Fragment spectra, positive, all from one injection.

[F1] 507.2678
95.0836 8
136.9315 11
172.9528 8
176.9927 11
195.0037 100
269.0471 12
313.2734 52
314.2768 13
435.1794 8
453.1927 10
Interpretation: Tentatively the lipid LPG 16:0 (C22H45O9P, [M+Na]+). RT = 6.4 min.
Peak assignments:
  176.9927 C3H7NaO5P+
  195.0037 C3H9NaO6P+
  313.2734 C19H37O3+

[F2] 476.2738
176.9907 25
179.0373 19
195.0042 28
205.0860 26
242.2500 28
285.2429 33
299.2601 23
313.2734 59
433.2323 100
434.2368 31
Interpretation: Probably LPE 16:0, C21H44NO7P, as [M+Na]+. RT = 6.5 min.
Peak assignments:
  205.0860 C12H13O3+
  285.2429 C17H33O3+
  313.2734 C19H37O3+
  433.2323 C19H39NaO7P+ loss of C2H5N

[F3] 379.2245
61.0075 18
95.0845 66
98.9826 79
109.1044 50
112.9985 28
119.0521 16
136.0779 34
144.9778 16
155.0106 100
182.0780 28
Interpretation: Tentative composition C18H36O6P+. A better scan would help confirm this. Much of the strong signal is not assigned to this ion. RT = 6.5 min

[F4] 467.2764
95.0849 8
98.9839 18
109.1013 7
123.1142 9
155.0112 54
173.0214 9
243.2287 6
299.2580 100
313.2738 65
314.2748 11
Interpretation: Tentative composition C22H44O8P+. RT = 6.5 min.
Peak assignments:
  95.0849 C7H11+
  98.9839 H4O4P+
  109.1013 C8H13+
  155.0112 C3H8O5P+
  173.0214 C3H10O6P+
  299.2580 C18H35O3+
  313.2738 C19H37O3+

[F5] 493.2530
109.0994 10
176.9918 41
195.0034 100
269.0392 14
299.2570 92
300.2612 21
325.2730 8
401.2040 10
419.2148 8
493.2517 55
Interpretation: Probably LPG 15:0, C21H43O9P, as [M+Na]+. RT = 6.6 min.
Peak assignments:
  176.9918 C3H7NaO5P+
  195.0034 C3H9NaO6P+
  269.0392 C6H15NaO8P+
  299.2570 C18H35O3+
  325.2730 C20H37O3+
  401.2040 C18H35NaO6P+ loss of C3H8O3
  419.2148 C18H37NaO7P+ loss of C3H6O2
  493.2517 C21H43NaO9P+ (precursor)

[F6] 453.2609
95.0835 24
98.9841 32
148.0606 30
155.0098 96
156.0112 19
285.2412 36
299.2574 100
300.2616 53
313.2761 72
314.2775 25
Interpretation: Tentative composition C26H38NaO5+. RT = 6.6 min

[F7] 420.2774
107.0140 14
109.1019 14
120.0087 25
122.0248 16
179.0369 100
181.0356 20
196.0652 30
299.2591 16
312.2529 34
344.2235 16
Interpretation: Ion C21H42NO5S+, likely [M+H]+ of C21H41NO5S; structure open. A better scan would help confirm this. RT = 6.6 min.
Structure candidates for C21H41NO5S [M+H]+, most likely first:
  CCCCCCCCCCCCCCC(=O)NC(CSCC(O)CO)C(=O)O (in silico) (0.18)
  none of these (0.82)
Peak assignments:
  109.1019 C8H13+
  179.0369 C6H11O4S+
  299.2591 C18H35O3+
  312.2529 C18H34NO3+
  344.2235 C18H34NO3S+ loss of C3H8O2

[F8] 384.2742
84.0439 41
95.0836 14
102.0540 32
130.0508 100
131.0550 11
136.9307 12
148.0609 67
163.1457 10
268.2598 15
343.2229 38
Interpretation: Ion formula C21H38NO5+; adduct and structure open. RT = 6.7 min

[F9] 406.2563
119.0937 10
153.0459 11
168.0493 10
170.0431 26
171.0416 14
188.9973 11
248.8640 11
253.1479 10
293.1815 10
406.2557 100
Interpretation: Ion formula C21H37NNaO5+; adduct and structure open. This ion alone may not settle the call. RT = 6.7 min

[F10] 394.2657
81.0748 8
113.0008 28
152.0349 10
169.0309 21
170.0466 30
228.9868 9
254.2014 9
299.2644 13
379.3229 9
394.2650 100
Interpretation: Unknown. RT = 6.8 min

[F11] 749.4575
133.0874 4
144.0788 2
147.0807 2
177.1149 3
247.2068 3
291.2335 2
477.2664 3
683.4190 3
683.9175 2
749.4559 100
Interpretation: No annotation. RT = 7.0 min

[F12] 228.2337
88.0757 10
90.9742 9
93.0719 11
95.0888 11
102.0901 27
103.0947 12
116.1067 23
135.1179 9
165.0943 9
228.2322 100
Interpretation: Tentative composition C14H30NO+. This spectrum alone may not be enough to confirm it. RT = 7.0 min

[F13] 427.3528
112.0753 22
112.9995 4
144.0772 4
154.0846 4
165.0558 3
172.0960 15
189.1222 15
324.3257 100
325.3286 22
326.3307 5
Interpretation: Tentative composition C24H47N2O4+. RT = 7.1 min.
Structure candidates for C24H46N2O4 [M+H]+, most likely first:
  6-acetamido-2-(hexadecanoylamino)hexanoic acid, CCCCCCCCCCCCCCCC(=O)NC(CCCCNC(C)=O)C(=O)O (0.14)
  6-(dodecanoylamino)-2-(hexanoylamino)hexanoic acid, CCCCCCCCCCCC(=O)NCCCCC(NC(=O)CCCCC)C(=O)O (0.12)
  2-acetamido-6-(hexadecanoylamino)hexanoic acid, CCCCCCCCCCCCCCCC(=O)NCCCCC(NC(C)=O)C(=O)O (0.11)
  none of these (0.63)
Peak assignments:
  112.0753 C6H10NO+
  172.0960 C8H14NO3+
  189.1222 C8H17N2O3+
  324.3257 C21H42NO+

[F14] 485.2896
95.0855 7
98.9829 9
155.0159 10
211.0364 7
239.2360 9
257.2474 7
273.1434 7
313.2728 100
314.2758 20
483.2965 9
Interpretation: Probably LPG 16:0, C22H45O9P, as [M+H]+. RT = 7.1 min.
Peak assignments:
  95.0855 C7H11+
  211.0364 C6H12O6P+
  239.2360 C16H31O+
  257.2474 C16H33O2+
  313.2728 C19H37O3+

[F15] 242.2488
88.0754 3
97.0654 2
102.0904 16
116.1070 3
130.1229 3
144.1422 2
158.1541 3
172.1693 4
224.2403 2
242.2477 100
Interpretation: Ion C15H32NO+, likely [M+H]+ of C15H31NO; structure open. Class: Fatty Acyls. RT = 7.3 min.
Peak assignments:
  88.0754 C4H10NO+
  97.0654 C6H9O+
  102.0904 C5H12NO+
  116.1070 C6H14NO+
  130.1229 C7H16NO+
  158.1541 C9H20NO+ loss of C6H12
  172.1693 C10H22NO+ loss of C5H10
  242.2477 C15H32NO+ (precursor)

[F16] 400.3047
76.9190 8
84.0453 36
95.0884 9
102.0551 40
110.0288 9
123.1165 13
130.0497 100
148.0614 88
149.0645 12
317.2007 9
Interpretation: Ion C22H42NO5+, likely [M+H]+ of C22H41NO5; structure open. RT = 7.4 min.
Structure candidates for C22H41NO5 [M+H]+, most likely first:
  2-(heptadecanoylamino)pentanedioic acid, CCCCCCCCCCCCCCCCC(=O)NC(CCC(=O)O)C(=O)O (in silico) (0.08)
  none of these (0.92)
Peak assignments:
  102.0551 C4H8NO2+
  123.1165 C9H15+
  130.0497 C5H8NO3+

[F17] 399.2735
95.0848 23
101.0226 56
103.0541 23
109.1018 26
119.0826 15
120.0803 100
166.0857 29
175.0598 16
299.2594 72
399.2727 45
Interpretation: By mass alone: 120.0803 C8H10N+, 109.1018 C8H13+, 103.0541 C8H7+, 101.0226 C4H5O3+, 95.0848 C7H11+. Possible markers: 120.0803 (phenylalanine immonium). RT = 7.6 min

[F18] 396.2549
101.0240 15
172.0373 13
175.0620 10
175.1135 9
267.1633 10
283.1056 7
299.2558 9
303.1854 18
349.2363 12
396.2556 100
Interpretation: Tentative composition C25H34NO3+. A better scan would help confirm this. RT = 7.7 min

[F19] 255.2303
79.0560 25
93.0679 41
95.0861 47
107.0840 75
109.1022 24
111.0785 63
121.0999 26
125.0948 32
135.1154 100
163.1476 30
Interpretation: Tentative composition C16H31O2+. A better scan would help confirm this. Much of the strong signal is not assigned to this ion. RT = 7.8 min

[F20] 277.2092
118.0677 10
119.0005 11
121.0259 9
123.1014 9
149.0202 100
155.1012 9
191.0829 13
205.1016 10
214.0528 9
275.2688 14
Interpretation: Unknown. RT = 7.8 min

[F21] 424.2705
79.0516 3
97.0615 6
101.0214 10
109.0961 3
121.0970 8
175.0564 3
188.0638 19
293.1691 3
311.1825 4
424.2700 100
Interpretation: By mass alone: 121.0970 C4H13N2O2+. RT = 7.9 min

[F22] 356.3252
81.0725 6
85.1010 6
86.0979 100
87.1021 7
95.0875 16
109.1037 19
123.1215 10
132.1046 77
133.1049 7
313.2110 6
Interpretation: By mass alone: 85.1010 C6H13+. RT = 8.0 min

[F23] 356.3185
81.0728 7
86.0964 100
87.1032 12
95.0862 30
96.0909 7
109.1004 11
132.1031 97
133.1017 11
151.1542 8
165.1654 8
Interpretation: Tentative composition C21H42NO3+. A better scan would help confirm this. RT = 8.0 min.
Structure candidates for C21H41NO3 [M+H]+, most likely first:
  GABA-C17:0, CCCCCCCCCCCCCCCCC(=O)NCCCC(=O)O (in silico) (0.07)
  none of these (0.93)
Peak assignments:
  86.0964 C5H12N+
  95.0862 C7H11+
  109.1004 C8H13+
  133.1017 C10H13+

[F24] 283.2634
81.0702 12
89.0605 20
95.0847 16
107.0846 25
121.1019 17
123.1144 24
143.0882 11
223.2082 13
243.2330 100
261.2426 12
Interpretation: Tentative composition C18H35O2+. RT = 8.0 min.
Peak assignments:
  81.0702 C6H9+
  95.0847 C7H11+
  107.0846 C8H11+
  121.1019 C9H13+
  243.2330 C15H31O2+ loss of C3H4

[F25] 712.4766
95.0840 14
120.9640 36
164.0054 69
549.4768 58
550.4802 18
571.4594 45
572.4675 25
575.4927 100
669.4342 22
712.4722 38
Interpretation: Neutral losses: C2H8NO4P to 571.4594. RT = 8.2 min

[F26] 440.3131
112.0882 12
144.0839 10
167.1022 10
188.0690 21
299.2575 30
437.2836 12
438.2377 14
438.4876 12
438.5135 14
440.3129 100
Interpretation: Ion formula C26H43NNaO3+; adduct and structure open. This ion alone may not settle the call. RT = 8.5 min

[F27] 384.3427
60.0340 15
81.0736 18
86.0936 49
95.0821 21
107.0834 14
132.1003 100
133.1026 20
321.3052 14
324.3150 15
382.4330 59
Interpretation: No confident match or formula. RT = 8.6 min

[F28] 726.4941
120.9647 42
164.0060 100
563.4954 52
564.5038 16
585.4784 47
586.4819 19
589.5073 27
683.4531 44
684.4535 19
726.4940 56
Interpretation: No annotation. RT = 8.6 min

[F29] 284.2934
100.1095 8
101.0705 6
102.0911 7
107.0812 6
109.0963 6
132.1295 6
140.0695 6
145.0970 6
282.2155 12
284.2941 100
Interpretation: Tentative composition C18H38NO+. A better scan would help confirm this. RT = 8.6 min

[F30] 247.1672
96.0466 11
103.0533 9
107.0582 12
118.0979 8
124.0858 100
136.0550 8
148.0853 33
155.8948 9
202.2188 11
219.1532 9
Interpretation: Tentative composition C12H19N6+. A better scan would help confirm this. RT = 8.7 min.
Peak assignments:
  103.0533 C8H7+
  124.0858 C6H10N3+

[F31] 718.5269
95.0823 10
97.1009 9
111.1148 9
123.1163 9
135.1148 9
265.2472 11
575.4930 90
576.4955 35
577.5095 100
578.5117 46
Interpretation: Neutral losses: C2H8NO4P to 577.5095. By mass alone: 123.1163 C9H15+, 97.1009 C7H13+. RT = 8.9 min

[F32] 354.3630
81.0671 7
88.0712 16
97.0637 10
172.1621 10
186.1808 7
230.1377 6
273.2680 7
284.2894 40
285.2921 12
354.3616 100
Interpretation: No confident match or formula. RT = 9.5 min

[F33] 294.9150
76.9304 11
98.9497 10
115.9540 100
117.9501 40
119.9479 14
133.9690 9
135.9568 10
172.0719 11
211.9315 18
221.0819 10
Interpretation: Likely inorganic or metal-containing ion. RT = 13.3 min

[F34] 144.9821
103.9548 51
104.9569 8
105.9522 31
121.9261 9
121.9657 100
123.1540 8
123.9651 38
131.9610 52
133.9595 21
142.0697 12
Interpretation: Likely inorganic or metal-containing ion. RT = 14.0 min

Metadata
Organisms in the study include: Staphylococcus aureus, Staphylococcus haemolyticus, Acinetobacter pittii, Pantoea conspicua
MS platform: maXis
Study design: Bacterial isolates from the International Space Station were extracted with 50% methanol and profiled by C18 LC-MS/MS in positive mode. The study pairs metabolomic data with metagenomes of each isolate. Runs include isolate samples, solvent and resuspension buffer blanks.
Sample metadata: material: bacterial isolate extract; extract: 50% methanol; method: C18 reversed phase, positive mode, maXis Impact
Data set: Metabolome vs Metagenome Project
